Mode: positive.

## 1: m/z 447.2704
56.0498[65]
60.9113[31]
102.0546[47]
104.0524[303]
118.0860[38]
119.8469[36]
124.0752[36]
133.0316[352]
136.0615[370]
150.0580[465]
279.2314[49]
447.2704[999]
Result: Tentative composition C24H40NaO6+. A better scan would help confirm this. Some main peaks are unassigned, so the spectrum may be mixed. Retention 237 s.

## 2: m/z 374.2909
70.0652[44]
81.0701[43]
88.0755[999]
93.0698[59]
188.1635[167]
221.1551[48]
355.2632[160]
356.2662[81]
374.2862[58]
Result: Tentative composition C20H40NO5+. A better scan would help confirm this. Retention 241 s.
Peak assignments: 374.2862 precursor | 188.1635 C10H22NO2+ | 93.0698 C7H9+ | 88.0755 C4H10NO+ | 81.0701 C6H9+ | 70.0652 C4H8N+

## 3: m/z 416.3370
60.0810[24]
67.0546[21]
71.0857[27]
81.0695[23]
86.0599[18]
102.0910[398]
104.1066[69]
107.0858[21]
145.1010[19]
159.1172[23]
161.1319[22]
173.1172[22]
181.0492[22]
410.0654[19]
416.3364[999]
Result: Tentative composition C23H46NO5+. A better scan would help confirm this. Retention 242 s.
Peak assignments: 416.3364 precursor | 173.1172 C9H17O3+ | 161.1319 C12H17+ | 159.1172 C12H15+ | 145.1010 C11H13+ | 107.0858 C8H11+ | 104.1066 C5H14NO+ | 102.0910 C5H12NO+ | 86.0599 C4H8NO+ | 81.0695 C6H9+ | 71.0857 C5H11+ | 67.0546 C5H7+ | 60.0810 C3H10N+

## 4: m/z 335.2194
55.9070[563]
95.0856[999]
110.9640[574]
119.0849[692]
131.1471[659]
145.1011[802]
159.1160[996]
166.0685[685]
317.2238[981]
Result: Tentative composition C20H31O4+. Another ion of the same compound would help confirm this. Retention 244 s.
Peak assignments: 159.1160 C12H15+ | 145.1011 C11H13+ | 119.0849 C9H11+ | 95.0856 C7H11+

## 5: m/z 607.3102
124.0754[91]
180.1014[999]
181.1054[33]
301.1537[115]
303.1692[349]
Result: Tentative composition C33H43N4O7+. Class: Tetrapyrroles and derivatives. Retention 244 s.
Peak assignments: 303.1692 C17H23N2O3+ | 301.1537 C17H21N2O3+ | 180.1014 C10H14NO2+ | 124.0754 C7H10NO+

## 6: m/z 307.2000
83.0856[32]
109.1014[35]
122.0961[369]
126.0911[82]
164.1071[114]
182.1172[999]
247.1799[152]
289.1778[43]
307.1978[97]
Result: Tentative formulas, best first: C17H27N2O3+, score 0.29. Mass differences fit C2H4O2 to 247.1799. Low-mass fragments fit 164.1071 C10H14NO+, 126.0911 C7H12NO+, 122.0961 C8H12N+. Retention 246 s.

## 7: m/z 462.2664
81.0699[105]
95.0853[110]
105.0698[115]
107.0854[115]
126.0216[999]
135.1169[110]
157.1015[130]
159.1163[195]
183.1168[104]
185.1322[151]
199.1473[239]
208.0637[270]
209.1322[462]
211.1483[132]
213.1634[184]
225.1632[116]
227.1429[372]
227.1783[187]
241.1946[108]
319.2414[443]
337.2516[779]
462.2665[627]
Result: Tentative composition C26H40NO4S+. Retention 247 s.
Peak assignments: 462.2665 precursor | 337.2516 C24H33O+ | 319.2414 C24H31+ | 241.1946 C18H25+ | 227.1783 C17H23+ | 227.1429 C16H19O+ | 225.1632 C17H21+ | 213.1634 C16H21+ | 211.1483 C16H19+ | 209.1322 C16H17+ | 208.0637 C7H14NO4S+ | 199.1473 C15H19+ | 185.1322 C14H17+ | 183.1168 C14H15+ | 159.1163 C12H15+ | 157.1015 C12H13+ | 135.1169 C10H15+ | 126.0216 C2H8NO3S+ | 107.0854 C8H11+ | 105.0698 C8H9+ | 95.0853 C7H11+ | 81.0699 C6H9+

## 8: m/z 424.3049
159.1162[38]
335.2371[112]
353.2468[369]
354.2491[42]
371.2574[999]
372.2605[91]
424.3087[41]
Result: [M+NH4]+ of C24H38O5; probably 3-Dehydrocholic acid, CC(CCC(=O)O)C1CCC2C3C(O)CC4CC(=O)CCC4(C)C3CC(O)C12C or a near isomer. Class: Steroids and steroid derivatives. Retention 250 s.
Ranked candidates for C24H38O5 [M+NH4]+: 3-Dehydrocholic acid, CC(CCC(=O)O)C1CCC2C3C(O)CC4CC(=O)CCC4(C)C3CC(O)C12C: 39% | something else: 61%
Peak assignments: 424.3087 precursor | 371.2574 C24H35O3+ (loss of 2 H2O + NH3) | 353.2468 C24H33O2+ (loss of H9NO3) | 335.2371 C24H31O+ (loss of H11NO4)

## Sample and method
Species: Mus musculus
Acquired on: Q Exactive
Run details: latitude and longitude as deposited: 42.06 N, 87.67 W; strain: C57BL/6N; material: stool; extract: methanol-water (1:1); time: surgery; treatment: BBS (control); method: C18 reverse phase, positive mode, Q Exactive; sleep: sleep deprivation
Data set: ONR Primary - Stool
